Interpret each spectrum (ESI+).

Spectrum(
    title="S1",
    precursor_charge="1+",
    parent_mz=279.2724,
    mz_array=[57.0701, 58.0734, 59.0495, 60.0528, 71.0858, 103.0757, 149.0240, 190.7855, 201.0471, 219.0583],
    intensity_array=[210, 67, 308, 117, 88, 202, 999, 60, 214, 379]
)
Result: The ion is C15H36NO3+. What was isolated is the M+1 isotope of that ion. The spectrum may be mixed. RT 1225 s. CE 35.

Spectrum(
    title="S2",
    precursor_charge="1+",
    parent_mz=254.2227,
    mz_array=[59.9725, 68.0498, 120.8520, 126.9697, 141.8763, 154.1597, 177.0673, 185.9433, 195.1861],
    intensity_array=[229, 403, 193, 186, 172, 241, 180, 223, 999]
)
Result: Ranked ion formulas (unconfirmed): C14H28N3O+ (score 0.27, explains 44%). RT 1241 s. CE 35.

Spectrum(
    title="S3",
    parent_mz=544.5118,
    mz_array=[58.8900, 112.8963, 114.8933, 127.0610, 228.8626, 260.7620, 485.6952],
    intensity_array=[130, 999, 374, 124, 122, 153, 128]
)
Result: Likely inorganic or metal-containing ion. RT 1363 s. CE 35.

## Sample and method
Source: Vibrio cholerae
Instrument: Thermo Fusion Orbitrap
This injection: method: hilic pos; strain: N16961 background; material: bacterial cells; factor: mutanat; sample source: Bacterial origin
Title: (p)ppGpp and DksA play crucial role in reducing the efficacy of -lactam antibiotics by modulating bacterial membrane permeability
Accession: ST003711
